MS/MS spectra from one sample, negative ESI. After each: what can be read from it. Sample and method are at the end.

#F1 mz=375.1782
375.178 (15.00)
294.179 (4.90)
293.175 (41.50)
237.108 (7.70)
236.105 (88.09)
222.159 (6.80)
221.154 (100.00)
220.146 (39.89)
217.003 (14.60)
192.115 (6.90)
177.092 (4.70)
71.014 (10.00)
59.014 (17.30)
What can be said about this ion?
By mass alone: 71.014 C3H3O2-, 59.014 C2H3O2-. CE 27.5.

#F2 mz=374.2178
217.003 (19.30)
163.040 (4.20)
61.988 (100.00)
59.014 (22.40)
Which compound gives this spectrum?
Tentative formulas, best first: C18H32NO7-, score 0.81. Under C18H32NO7-: fragments: 163.040 C9H7O3-, 59.014 C2H3O2-. CE 27.5.

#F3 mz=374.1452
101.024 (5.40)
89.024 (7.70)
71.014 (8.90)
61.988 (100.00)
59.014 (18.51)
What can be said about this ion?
Tentative composition C16H24NO9-. CE 27.5.

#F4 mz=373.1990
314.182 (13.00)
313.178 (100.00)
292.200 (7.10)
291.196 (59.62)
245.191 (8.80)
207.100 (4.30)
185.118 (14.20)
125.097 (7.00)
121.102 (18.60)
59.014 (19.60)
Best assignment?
Precursor loses C2H4O2 to 313.178. By mass alone: 121.102 C9H13-, 59.014 C2H3O2-. CE 27.5.

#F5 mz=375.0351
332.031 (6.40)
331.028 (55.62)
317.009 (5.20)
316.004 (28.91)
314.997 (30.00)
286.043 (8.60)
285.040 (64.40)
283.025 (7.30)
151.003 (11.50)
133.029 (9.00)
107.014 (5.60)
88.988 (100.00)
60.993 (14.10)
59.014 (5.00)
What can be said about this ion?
Tentative composition C17H11O10-. CE 27.5.

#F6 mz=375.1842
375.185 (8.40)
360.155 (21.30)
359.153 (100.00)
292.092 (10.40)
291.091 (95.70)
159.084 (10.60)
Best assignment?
Tentative formulas, best first: C20H28N2O3P-, score 0.47; C21H28ClN2O2-, score 0.11. CE 27.5.

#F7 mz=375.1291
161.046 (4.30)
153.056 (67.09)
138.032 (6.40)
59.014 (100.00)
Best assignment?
Likely vanilloloside, COc1cc(CO)ccc1OC1OC(CO)C(O)C(O)C1O or a close isomer (C14H20O8, [M+CH3COO]-). Class: Organooxygen compounds. CE 27.5.
Ranked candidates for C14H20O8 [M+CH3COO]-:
  vanilloloside, COc1cc(CO)ccc1OC1OC(CO)C(O)C(O)C1O 87%
  other 13%

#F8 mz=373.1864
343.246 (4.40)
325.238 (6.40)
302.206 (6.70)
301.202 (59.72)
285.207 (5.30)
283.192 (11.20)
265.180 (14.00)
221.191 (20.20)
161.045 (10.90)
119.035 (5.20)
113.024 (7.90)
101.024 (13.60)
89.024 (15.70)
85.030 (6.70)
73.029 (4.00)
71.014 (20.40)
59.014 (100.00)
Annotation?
Main product ions: 301.202 C16H29O5-, 59.014 C2H3O2-. Ion C18H29O8-, likely [M-H]- of C18H30O8; structure open. CE 27.5.

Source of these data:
Organism listed for the study: Salix chienii
MS platform: Q Exactive
Project: Reference metabolome of Salix chienii, several tissues, redundant spectra removed
